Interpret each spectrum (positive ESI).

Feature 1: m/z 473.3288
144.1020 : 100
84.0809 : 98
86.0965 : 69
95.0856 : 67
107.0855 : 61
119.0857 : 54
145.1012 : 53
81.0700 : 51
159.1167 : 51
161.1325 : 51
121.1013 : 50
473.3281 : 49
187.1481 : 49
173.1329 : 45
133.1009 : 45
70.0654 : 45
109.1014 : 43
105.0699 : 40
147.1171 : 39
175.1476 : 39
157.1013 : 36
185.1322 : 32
Small ions: 173.1329 C13H17+, 161.1325 C12H17+, 159.1167 C12H15+, 157.1013 C12H13+, 147.1171 C11H15+, 145.1012 C11H13+, 133.1009 C10H13+, 121.1013 C9H13+, 119.0857 C9H11+, 109.1014 C8H13+, 107.0855 C8H11+, 105.0699 C8H9+, 95.0856 C7H11+, 86.0965 C5H12N+, 84.0809 C5H10N+, 81.0700 C6H9+, 70.0654 C4H8N+. Possible markers: 86.0965 (leucine or isoleucine immonium), 84.0809 (lysine or pipecolate immonium), 70.0654 (proline immonium). Eluted at 207 s.

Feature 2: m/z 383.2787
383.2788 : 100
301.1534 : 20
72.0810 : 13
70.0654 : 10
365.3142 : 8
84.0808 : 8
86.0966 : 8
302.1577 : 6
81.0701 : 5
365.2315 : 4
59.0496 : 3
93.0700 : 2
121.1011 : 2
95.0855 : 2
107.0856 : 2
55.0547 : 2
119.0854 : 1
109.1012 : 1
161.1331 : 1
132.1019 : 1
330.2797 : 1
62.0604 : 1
Small ions: 161.1331 C12H17+, 121.1011 C9H13+, 119.0854 C9H11+, 109.1012 C8H13+, 107.0856 C8H11+, 95.0855 C7H11+, 93.0700 C7H9+, 86.0966 C5H12N+, 84.0808 C5H10N+, 81.0701 C6H9+, 72.0810 C4H10N+, 70.0654 C4H8N+, 62.0604 C2H8NO+, 59.0496 C3H7O+, 55.0547 C4H7+. Possible markers: 86.0966 (leucine or isoleucine immonium), 84.0808 (lysine or pipecolate immonium), 70.0654 (proline immonium). Eluted at 206 s.

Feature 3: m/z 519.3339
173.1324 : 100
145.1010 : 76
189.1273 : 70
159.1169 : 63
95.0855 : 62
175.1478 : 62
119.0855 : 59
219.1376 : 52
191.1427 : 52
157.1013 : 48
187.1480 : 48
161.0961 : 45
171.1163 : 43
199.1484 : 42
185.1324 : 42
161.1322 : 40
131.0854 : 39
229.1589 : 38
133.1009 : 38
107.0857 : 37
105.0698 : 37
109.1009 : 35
Small ions: 173.1324 C13H17+, 171.1163 C13H15+, 161.1322 C12H17+, 159.1169 C12H15+, 157.1013 C12H13+, 145.1010 C11H13+, 133.1009 C10H13+, 131.0854 C10H11+, 119.0855 C9H11+, 109.1009 C8H13+, 107.0857 C8H11+, 105.0698 C8H9+, 95.0855 C7H11+. Eluted at 208 s.

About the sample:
Source: Mus musculus
Acquired on: Q Exactive
Sample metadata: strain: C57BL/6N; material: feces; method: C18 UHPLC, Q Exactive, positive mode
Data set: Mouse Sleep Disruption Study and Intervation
Keywords: Sleep Disruption
